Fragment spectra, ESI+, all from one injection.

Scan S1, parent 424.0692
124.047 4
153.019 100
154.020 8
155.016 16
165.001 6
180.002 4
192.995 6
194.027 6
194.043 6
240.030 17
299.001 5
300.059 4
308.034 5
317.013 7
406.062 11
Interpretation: The ion is C18H18NO9S+. A better scan would help confirm this. Elutes at 5.6 min.

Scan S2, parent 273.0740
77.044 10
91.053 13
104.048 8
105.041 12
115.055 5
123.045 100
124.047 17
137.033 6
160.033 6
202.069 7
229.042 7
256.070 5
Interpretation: Best ion formula, uncertain: C15H13O5+. A better scan would help confirm this. Elutes at 5.6 min.

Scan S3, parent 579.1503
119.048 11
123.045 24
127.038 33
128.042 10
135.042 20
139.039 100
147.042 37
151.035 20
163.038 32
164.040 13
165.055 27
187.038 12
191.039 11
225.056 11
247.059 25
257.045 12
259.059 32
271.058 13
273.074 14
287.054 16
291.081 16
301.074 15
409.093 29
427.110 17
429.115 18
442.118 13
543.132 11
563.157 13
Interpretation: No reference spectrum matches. No confident formula. Low-mass fragments fit 139.039 C7H7O3+, 127.038 C6H7O3+. Elutes at 5.6 min.

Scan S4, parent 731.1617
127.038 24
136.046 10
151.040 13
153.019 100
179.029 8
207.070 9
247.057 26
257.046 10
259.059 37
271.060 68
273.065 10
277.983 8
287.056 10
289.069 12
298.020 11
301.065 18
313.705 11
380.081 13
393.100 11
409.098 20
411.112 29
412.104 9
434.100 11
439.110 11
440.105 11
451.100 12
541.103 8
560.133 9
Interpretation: Best ion formula, uncertain: C30H35O21+. A better scan would help confirm this. Elutes at 5.7 min.
Peak formulas, by exact mass: 541.103 C19H25O18+; 411.112 C15H23O13+; 409.098 C15H21O13+; 289.069 C15H13O6+; 271.060 C15H11O5+; 259.059 C14H11O5+; 153.019 C7H5O4+; 127.038 C6H7O3+

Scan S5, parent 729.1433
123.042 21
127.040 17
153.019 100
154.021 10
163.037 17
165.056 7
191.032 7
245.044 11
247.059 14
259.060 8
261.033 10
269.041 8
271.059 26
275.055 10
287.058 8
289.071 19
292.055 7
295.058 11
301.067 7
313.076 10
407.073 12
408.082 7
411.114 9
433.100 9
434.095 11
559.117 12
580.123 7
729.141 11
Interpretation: Ion C37H29O16+, likely [M+H]+ of C37H28O16; structure open. Elutes at 5.7 min.

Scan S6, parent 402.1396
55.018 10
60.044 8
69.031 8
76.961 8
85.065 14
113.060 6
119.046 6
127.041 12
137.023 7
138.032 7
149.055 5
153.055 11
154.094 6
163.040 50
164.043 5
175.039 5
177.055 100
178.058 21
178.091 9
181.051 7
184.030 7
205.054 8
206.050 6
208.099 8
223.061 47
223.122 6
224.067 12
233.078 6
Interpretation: Best ion formula, uncertain: C17H24NO10+. A better scan would help confirm this. Elutes at 5.9 min.

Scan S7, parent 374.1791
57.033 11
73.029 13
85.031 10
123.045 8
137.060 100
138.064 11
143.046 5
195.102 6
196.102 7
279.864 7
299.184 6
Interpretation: Best ion formula, uncertain: C17H28NO8+. A better scan would help confirm this. Elutes at 5.9 min.
Peak formulas, by exact mass: 299.184 C16H27O5+ (loss of CHNO3); 137.060 C8H9O2+; 73.029 C3H5O2+; 57.033 C3H5O+
Ranked candidates for C17H24O8 [M+NH4]+: Zingerone I(2)-glucopyranoside, COc1cc(CCC(C)=O)ccc1OC1OC(CO)C(O)C(O)C1O, p=0.10; COc1cc(CCC(=O)CC2OC(CO)C(O)C(O)C2O)ccc1O, p=0.03; not listed, p=0.87

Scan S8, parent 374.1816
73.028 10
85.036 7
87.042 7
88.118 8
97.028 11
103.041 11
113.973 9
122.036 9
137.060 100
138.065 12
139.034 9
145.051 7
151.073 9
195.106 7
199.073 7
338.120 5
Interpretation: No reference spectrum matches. No confident formula. Low-mass fragments fit 145.051 C7H5N4+, 137.060 C8H9O2+, 97.028 C5H5O2+, 73.028 C3H5O2+. Elutes at 5.9 min.

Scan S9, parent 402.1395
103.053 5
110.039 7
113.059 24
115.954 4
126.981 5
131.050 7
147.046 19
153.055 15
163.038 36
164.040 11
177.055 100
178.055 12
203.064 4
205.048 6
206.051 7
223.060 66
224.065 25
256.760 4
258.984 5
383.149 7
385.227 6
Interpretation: Ion C17H24NO10+, likely [M+NH4]+ of C17H20O10; structure open. A better scan would help confirm this. Elutes at 5.9 min.
Peak formulas, by exact mass: 223.060 C11H11O5+; 205.048 C11H9O4+; 177.055 C10H9O3+; 163.038 C9H7O3+; 153.055 C8H9O3+; 113.059 C6H9O2+; 103.053 C8H7+

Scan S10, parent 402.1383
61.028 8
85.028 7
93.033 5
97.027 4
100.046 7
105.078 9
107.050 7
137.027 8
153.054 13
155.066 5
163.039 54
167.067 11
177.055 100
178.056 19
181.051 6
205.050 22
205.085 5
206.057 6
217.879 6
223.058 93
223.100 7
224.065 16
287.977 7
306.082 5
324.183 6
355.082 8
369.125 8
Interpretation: Best ion formula, uncertain: C17H24NO10+. A better scan would help confirm this. Elutes at 6.0 min.

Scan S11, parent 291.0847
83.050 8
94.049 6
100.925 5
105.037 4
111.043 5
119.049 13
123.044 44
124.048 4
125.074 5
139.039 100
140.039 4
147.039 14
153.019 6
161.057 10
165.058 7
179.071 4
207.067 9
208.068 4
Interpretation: The ion is C15H15O6+. A better scan would help confirm this. Elutes at 6.0 min.
Peak formulas, by exact mass: 179.071 C10H11O3+; 139.039 C7H7O3+; 123.044 C7H7O2+; 119.049 C8H7O+
Ranked candidates for C15H14O6 [M+H]+: epicatechin, Oc1cc(O)c2c(c1)OC(c1ccc(O)c(O)c1)C(O)C2, p=0.32; Robinetinidol, Oc1ccc2c(c1)OC(c1cc(O)c(O)c(O)c1)C(O)C2, p=0.03; not listed, p=0.65

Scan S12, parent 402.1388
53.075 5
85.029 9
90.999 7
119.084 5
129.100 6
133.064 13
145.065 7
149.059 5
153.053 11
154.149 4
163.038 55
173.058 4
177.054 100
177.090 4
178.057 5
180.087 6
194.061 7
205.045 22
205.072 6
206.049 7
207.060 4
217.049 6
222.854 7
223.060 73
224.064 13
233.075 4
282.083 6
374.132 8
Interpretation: Ion C17H24NO10+, likely [M+NH4]+ of C17H20O10; structure open. Elutes at 6.0 min.
Peak formulas, by exact mass: 223.060 C11H11O5+; 217.049 C12H9O4+; 180.087 C6H14NO5+; 177.090 C11H13O2+; 177.054 C10H9O3+; 163.038 C9H7O3+; 149.059 C9H9O2+; 145.065 C10H9O+; 133.064 C9H9O+; 119.084 C9H11+; 85.029 C4H5O2+

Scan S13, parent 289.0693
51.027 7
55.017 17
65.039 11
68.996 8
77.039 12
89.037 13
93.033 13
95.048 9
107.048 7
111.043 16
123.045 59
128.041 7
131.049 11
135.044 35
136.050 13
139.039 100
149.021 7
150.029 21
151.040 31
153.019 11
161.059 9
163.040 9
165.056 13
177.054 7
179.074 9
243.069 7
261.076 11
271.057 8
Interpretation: The ion is C15H13O6+. A better scan would help confirm this. Elutes at 6.0 min.
Peak formulas, by exact mass: 177.054 C10H9O3+; 161.059 C10H9O2+; 139.039 C7H7O3+; 135.044 C8H7O2+; 131.049 C9H7O+; 123.045 C7H7O2+; 107.048 C7H7O+; 95.048 C6H7O+; 93.033 C6H5O+; 77.039 C6H5+; 65.039 C5H5+
Ranked candidates: Epigallocatechin, Oc1cc(O)c2c(c1)OC(c1cc(O)c(O)c(O)c1)C(O)C2 as [M+H-H2O]+, p=0.06; O=C1c2cc(O)cc(O)c2OCC1c1ccc(O)c(O)c1 as [M+H]+, p=0.04; O=C1C=CC(C2Oc3cc(O)cc(O)c3CC2O)=CC1=O as [M+H]+, p=0.03; not listed, p=0.87

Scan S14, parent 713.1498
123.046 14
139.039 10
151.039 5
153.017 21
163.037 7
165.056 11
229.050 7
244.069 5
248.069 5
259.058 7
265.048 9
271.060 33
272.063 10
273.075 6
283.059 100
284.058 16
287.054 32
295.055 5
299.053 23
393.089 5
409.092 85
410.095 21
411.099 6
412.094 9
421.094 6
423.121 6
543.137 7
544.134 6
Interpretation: Ion C37H29O15+, likely [M+H]+ of C37H28O15; structure open. Elutes at 6.0 min.
Peak formulas, by exact mass: 423.121 C27H19O5+; 409.092 C22H17O8+; 299.053 C16H11O6+; 287.054 C15H11O6+; 283.059 C16H11O5+; 273.075 C15H13O5+; 271.060 C15H11O5+; 265.048 C16H9O4+; 229.050 C13H9O4+; 153.017 C7H5O4+; 151.039 C8H7O3+; 139.039 C7H7O3+

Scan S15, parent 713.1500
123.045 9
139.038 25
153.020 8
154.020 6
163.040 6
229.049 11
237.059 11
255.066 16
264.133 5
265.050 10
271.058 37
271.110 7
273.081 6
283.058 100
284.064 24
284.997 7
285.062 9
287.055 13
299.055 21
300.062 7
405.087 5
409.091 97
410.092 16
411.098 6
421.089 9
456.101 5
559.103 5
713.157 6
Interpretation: Ion C37H29O15+, likely [M+H]+ of C37H28O15; structure open. Elutes at 6.1 min.
Peak formulas, by exact mass: 421.089 C23H17O8+; 409.091 C22H17O8+; 299.055 C16H11O6+; 287.055 C15H11O6+; 271.110 C20H15O+; 265.050 C16H9O4+; 255.066 C15H11O4+; 229.049 C13H9O4+; 139.038 C7H7O3+; 123.045 C7H7O2+

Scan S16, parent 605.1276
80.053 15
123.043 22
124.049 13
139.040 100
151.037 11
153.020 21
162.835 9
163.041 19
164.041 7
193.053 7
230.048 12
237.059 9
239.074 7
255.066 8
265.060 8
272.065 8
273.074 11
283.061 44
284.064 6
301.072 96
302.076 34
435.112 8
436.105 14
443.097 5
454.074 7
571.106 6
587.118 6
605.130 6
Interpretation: Best ion formula, uncertain: C31H25O13+. A better scan would help confirm this. Elutes at 6.1 min.

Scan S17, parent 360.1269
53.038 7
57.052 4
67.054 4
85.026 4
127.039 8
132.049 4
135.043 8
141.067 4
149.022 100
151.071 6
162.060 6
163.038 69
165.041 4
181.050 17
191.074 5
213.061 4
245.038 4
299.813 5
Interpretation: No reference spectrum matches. No confident formula. Low-mass fragments fit 127.039 C6H7O3+, 53.038 C4H5+. Elutes at 6.1 min.

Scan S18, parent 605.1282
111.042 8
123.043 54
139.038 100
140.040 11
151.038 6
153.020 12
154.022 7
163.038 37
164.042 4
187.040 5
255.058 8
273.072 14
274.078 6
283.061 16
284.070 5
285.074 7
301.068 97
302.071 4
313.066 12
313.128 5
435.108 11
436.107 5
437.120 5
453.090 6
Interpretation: Ion C31H25O13+, likely [M+H]+ of C31H24O13; structure open. A better scan would help confirm this. Elutes at 6.1 min.
Peak formulas, by exact mass: 435.108 C24H19O8+; 285.074 C16H13O5+; 163.038 C9H7O3+; 151.038 C8H7O3+; 139.038 C7H7O3+; 123.043 C7H7O2+

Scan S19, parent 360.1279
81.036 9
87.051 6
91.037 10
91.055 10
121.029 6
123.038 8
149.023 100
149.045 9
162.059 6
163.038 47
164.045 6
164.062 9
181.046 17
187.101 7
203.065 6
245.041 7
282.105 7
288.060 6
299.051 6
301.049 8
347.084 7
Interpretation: Ion C15H22NO9+, likely [M+NH4]+ of C15H18O9; structure open. A better scan would help confirm this. Elutes at 6.1 min.
Peak formulas, by exact mass: 163.038 C9H7O3+; 149.023 C8H5O3+; 121.029 C7H5O2+; 91.055 C7H7+
Ranked candidates for C15H18O9 [M+NH4]+: COC(=O)c1ccccc1C(=O)OC1OC(CO)C(O)C(O)C1O (in silico), p=0.14; not listed, p=0.86

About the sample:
Organism: Nepenthes x ventrata
MS platform: Bruker Daltonics maXis series
Preparation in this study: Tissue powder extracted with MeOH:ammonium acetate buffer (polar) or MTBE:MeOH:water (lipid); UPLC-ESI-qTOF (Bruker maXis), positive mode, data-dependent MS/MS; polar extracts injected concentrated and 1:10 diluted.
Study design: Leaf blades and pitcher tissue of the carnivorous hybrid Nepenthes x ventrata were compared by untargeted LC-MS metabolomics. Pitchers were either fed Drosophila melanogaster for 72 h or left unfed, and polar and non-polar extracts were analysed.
Run details: time: 72 h; treatment: fed Drosophila melanogaster; material: leaf blade; method: concentrated injection, positive mode; extract: polar (methanol buffer)
Data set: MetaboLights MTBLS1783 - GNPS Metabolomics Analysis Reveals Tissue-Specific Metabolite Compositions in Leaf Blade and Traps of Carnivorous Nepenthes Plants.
Keywords: GNPS Metabolomics MetaboLights
MassIVE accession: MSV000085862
